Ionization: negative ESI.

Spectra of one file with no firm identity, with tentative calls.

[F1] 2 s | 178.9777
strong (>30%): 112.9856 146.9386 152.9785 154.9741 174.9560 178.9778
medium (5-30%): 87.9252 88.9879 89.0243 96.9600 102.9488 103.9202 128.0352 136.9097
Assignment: Reads as inorganic or metal-containing ion.

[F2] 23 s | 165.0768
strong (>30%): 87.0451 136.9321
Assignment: Likely formula C6H14O5 ([M-H]-, ion C6H13O5-). A better scan would help confirm this.
Candidates for C6H14O5 [M-H]-, with the chance of each: Fucitol, CC(O)C(O)C(O)C(O)CO, p=18%; Diglycerol, OCC(O)COCC(O)CO, p=3%; something else, p=79%
Fragment ions: 87.0451 C4H7O2- loss of C2H6O3

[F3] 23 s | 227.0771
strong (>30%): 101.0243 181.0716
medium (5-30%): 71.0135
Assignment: Composition C7H15O8-; not identified further. Likely class: Organooxygen compounds.
Fragment ions: 181.0716 C6H13O6- loss of CH2O2; 101.0243 C4H5O3- loss of C3H10O5; 71.0135 C3H3O2- loss of C4H12O6

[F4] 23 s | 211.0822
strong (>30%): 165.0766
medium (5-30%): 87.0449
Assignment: Composition C7H15O7-; not identified further.
Fragment ions: 165.0766 C6H13O5- loss of CH2O2; 87.0449 C4H7O2- loss of C3H8O5

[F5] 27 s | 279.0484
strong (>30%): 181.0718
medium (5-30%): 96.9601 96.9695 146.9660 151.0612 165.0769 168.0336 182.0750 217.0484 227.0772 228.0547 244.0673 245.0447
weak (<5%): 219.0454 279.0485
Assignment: Best ion formula, uncertain: C6H16O10P-.
Fragment ions: 279.0485 C6H16O10P- precursor; 217.0484 C5H14O7P- loss of CH2O3; 181.0718 C6H13O6- loss of H3PO4; 151.0612 C5H11O5- loss of CH5O5P; 96.9695 H2O4P- loss of C6H14O6

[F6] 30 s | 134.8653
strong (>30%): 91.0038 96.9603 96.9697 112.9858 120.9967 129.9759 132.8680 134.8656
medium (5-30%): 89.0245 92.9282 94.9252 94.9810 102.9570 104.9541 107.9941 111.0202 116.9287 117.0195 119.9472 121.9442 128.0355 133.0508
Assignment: Reads as inorganic or metal-containing ion.

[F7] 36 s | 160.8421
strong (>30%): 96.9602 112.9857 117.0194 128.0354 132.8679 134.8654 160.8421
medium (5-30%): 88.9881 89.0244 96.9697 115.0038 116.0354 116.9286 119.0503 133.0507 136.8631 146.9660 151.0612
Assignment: Unassigned.

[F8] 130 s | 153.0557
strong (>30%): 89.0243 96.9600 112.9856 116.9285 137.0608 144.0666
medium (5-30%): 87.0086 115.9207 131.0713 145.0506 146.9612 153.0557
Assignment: Best ion formula, uncertain: C8H9O3-. Some main peaks are unassigned, so the spectrum may be mixed.

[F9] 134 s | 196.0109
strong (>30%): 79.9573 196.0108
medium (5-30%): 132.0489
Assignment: Likely formula C5H11NO3S2 ([M-H]-, ion C5H10NO3S2-).
Candidates for C5H11NO3S2 [M-H]-, with the chance of each: CCN(CC)C(=S)S(=O)(=O)O (in silico), p=15%; something else, p=85%
Fragment ions: 196.0108 C5H10NO3S2- precursor; 132.0489 C5H10NOS- loss of O2S

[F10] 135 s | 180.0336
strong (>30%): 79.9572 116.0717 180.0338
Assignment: Likely formula C5H11NO4S ([M-H]-, ion C5H10NO4S-).
Candidates for C5H11NO4S [M-H]-, with the chance of each: CC(C)C(N)C(=O)S(=O)(=O)O (in silico), p=15%; diethylamino(oxo)methanesulfonic acid, CCN(CC)C(=O)S(=O)(=O)O, p=6%; Acamprosate, CC(=O)NCCCS(=O)(=O)O, p=4%; 2-(propanoylamino)ethanesulfonic acid, CCC(=O)NCCS(=O)(=O)O, p=3%; something else, p=72%
Fragment ions: 180.0338 C5H10NO4S- precursor; 116.0717 C5H10NO2- loss of O2S

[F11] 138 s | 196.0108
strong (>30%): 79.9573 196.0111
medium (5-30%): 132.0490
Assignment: Likely formula C5H11NO3S2 ([M-H]-, ion C5H10NO3S2-).
Candidates for C5H11NO3S2 [M-H]-, with the chance of each: CCN(CC)C(=S)S(=O)(=O)O (in silico), p=15%; something else, p=85%
Fragment ions: 196.0111 C5H10NO3S2- precursor; 132.0490 C5H10NOS- loss of O2S

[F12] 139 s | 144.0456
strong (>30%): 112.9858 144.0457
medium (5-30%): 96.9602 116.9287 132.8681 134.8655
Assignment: Best ion formula, uncertain: C9H6NO-. Some main peaks are unassigned, so the spectrum may be mixed.

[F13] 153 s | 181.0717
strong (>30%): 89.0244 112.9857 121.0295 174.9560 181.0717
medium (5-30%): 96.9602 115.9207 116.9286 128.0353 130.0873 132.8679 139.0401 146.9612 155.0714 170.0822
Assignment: Best ion formula, uncertain: C6H13O6-. Some main peaks are unassigned, so the spectrum may be mixed.

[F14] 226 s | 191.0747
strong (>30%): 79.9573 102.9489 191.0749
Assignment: Best ion formula, uncertain: C8H15O3S-.

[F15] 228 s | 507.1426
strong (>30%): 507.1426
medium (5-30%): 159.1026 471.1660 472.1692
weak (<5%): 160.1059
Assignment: Likely formula C25H28O9 ([M+Cl]-, ion C25H28ClO9-). Another ion of the same compound would help confirm this.
Fragment ions: 507.1426 C25H28ClO9- precursor; 471.1660 C25H27O9- loss of HCl; 159.1026 C8H15O3-

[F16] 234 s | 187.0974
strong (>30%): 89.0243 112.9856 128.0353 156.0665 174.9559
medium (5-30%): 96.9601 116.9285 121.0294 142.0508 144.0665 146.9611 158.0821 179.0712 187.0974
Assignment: Best ion formula, uncertain: C9H15O4-. Possibly formed in the source. Some main peaks are unassigned, so the spectrum may be mixed.

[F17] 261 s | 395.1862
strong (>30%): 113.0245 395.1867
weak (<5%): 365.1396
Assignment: Likely formula C24H28O5 ([M-H]-, ion C24H27O5-).
Fragment ions: 395.1867 C24H27O5- precursor; 365.1396 C22H21O5- loss of C2H6; 113.0245 C5H5O3-

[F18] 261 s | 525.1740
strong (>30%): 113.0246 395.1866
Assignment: Likely formula C26H32O10 ([M+Na-2H]-, ion C26H30NaO10-). Another ion of the same compound would help confirm this.
Fragment ions: 395.1866 C24H27O5- loss of C2H3NaO5; 113.0246 C5H5O3-

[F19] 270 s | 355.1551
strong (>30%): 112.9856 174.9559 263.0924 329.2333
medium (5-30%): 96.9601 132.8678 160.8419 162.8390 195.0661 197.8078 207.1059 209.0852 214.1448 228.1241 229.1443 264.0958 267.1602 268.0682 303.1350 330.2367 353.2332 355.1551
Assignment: Reads as metal adduct ion.

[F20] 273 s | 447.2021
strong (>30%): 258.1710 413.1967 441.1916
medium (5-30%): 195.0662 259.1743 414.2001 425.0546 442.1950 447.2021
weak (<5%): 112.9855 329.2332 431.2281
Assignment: Best ion formula, uncertain: C24H31O8-.

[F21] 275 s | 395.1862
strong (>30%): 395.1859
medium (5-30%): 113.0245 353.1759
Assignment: Composition C24H27O5-; not identified further. Another ion of the same compound would help confirm this.
Fragment ions: 395.1859 C24H27O5- precursor; 353.1759 C22H25O4- loss of C2H2O; 113.0245 C5H5O3-

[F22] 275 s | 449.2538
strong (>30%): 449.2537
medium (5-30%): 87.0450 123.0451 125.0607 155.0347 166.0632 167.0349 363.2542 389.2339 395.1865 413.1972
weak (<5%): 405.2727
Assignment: Best ion formula, uncertain: C25H37O7-.
Fragment ions: 449.2537 C25H37O7- precursor; 389.2339 C23H33O5- loss of C2H4O2; 363.2542 C22H35O4- loss of C3H2O3; 167.0349 C8H7O4-; 166.0632 C9H10O3-•; 155.0347 C7H7O4-; 125.0607 C7H9O2-; 123.0451 C7H7O2-; 87.0450 C4H7O2-
